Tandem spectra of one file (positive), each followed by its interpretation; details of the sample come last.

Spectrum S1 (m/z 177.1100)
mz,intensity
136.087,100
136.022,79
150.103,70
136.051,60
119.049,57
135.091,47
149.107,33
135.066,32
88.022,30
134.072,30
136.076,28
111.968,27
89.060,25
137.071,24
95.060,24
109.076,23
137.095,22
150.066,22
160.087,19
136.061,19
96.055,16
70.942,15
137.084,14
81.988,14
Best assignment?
Fragments with one fitting formula: 109.076 C6H9N2+, 96.055 C4H6N3+, 95.060 C5H7N2+. It comes off at 9.2 min.

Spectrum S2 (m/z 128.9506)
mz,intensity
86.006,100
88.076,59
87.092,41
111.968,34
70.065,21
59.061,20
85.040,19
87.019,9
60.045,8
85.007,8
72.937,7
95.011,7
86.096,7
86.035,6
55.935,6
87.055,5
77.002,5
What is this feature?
Reads as inorganic or metal-containing ion. A better scan would help confirm this. It comes off at 9.2 min.

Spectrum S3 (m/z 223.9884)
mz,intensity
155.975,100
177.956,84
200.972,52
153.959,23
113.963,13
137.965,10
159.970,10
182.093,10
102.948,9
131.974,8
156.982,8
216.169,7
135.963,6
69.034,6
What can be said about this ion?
Reads as inorganic or metal-containing ion. It comes off at 9.2 min.

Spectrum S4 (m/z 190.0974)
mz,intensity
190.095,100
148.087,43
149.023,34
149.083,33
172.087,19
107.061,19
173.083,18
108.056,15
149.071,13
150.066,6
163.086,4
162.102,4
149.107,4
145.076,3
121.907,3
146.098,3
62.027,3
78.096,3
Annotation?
Mass differences fit H2O to 172.087, C2H2O to 148.087. Fragments with one fitting formula: 148.087 C8H10N3+, 145.076 C9H9N2+, 108.056 C5H6N3+, 107.061 C6H7N2+. It comes off at 9.2 min.

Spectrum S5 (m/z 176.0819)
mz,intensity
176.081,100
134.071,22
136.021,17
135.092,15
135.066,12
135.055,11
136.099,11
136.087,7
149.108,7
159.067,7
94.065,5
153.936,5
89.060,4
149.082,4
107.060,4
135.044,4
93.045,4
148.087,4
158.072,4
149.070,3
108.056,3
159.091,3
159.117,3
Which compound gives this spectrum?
Ion formula C9H10N3O+; adduct and structure open. It comes off at 9.2 min.

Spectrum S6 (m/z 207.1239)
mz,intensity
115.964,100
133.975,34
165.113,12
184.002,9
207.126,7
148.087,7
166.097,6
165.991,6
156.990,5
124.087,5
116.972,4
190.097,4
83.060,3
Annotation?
Ion formula C10H15N4O+; adduct and structure open. This ion alone may not settle the call. Some main peaks are unassigned, so the spectrum may be mixed. It comes off at 9.2 min.

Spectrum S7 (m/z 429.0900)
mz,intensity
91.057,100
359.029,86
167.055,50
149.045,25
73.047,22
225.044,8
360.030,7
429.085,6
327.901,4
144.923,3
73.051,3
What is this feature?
Reads as siloxane background ion. It comes off at 9.3 min.

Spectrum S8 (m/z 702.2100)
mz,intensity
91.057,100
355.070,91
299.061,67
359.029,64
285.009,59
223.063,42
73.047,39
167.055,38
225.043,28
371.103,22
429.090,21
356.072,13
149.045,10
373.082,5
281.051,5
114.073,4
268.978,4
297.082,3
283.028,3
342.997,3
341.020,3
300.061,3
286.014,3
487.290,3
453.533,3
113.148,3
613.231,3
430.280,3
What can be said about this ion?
Reads as siloxane background ion. It comes off at 9.3 min.

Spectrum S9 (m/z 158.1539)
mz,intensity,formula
158.154,100,C9H20NO+ (precursor)
102.091,47,C5H12NO+ loss of C4H8
117.959,32,
57.070,11,C4H9+ loss of C5H11NO
76.933,5,
135.970,5,
90.977,3,
What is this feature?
Ion C9H20NO+, likely [M+H]+ of C9H19NO; structure open. It comes off at 9.3 min.

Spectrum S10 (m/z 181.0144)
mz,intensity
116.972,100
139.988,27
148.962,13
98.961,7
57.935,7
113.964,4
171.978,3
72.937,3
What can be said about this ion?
Reads as inorganic or metal-containing ion. It comes off at 9.3 min.

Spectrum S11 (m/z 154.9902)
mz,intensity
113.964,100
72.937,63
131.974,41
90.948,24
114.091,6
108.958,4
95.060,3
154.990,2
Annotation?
Reads as inorganic or metal-containing ion. It comes off at 9.3 min.

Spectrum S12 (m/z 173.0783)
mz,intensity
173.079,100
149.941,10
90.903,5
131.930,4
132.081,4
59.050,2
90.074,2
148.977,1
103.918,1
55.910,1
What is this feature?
Reads as inorganic or metal-containing ion. It comes off at 9.3 min.

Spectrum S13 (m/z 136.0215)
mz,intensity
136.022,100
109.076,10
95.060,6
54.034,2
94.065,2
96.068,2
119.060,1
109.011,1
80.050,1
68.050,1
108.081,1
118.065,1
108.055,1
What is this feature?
Unknown. It comes off at 9.4 min.

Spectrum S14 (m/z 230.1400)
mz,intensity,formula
230.141,100,C12H16N5+ (precursor)
148.087,20,C8H10N3+ loss of C4H6N2
189.114,8,C10H13N4+ loss of C2H3N
101.969,5,
189.076,5,
69.063,4,
77.046,4,
87.914,4,
What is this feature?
Best ion formula, uncertain: C12H16N5+. A better scan would help confirm this. It comes off at 9.4 min.

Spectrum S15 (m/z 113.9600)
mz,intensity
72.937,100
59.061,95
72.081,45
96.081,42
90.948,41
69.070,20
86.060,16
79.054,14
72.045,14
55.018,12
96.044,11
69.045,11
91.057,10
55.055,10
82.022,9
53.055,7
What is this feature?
Reads as inorganic or metal-containing ion. A better scan would help confirm this. It comes off at 9.4 min.

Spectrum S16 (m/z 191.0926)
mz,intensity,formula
191.093,100,C9H11N4O+ (precursor)
149.082,20,C7H9N4+ loss of C2H2O
149.023,13,
148.087,11,C8H10N3+ loss of HNCO
173.081,9,C9H9N4+ loss of H2O
149.107,6,
150.066,5,C7H8N3O+ loss of C2H3N
149.071,5,C8H9N2O+ loss of CH2N2
121.076,4,C7H9N2+ loss of C2H2N2O
150.103,4,
109.040,3,C5H5N2O+ loss of C4H6N2
174.065,3,
147.091,3,
108.055,3,C5H6N3+ loss of C4H5NO
132.130,3,
What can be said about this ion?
Ion C9H11N4O+, likely [M+H]+ of C9H10N4O; structure open. It comes off at 9.5 min.

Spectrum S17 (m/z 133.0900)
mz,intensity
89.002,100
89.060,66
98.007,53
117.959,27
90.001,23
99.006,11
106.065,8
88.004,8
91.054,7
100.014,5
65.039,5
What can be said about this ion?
Fragments with one fitting formula: 106.065 C7H8N+, 91.054 C7H7+. It comes off at 9.5 min.

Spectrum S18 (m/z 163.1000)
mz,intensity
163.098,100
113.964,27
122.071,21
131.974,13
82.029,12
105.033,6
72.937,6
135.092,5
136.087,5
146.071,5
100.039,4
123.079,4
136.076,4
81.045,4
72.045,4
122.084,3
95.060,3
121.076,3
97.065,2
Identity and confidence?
Fragments with one fitting formula: 136.076 C8H10NO+, 97.065 C6H9O+. It comes off at 9.5 min.

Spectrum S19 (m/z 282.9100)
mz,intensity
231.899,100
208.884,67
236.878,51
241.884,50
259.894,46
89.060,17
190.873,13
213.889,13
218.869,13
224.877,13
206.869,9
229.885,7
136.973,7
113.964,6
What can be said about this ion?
Reads as inorganic or metal-containing ion. It comes off at 9.5 min.

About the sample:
Source given for the study: C57BL/6N
Instrument: Q Exactive
Sample metadata: latitude and longitude as deposited: 42.06 N, 87.67 W; extract: methanol-water (1:1); material: drinking water; method: C18 reverse phase, positive mode, Q Exactive; time: necropsy
Data set: ONR Primary - Stool
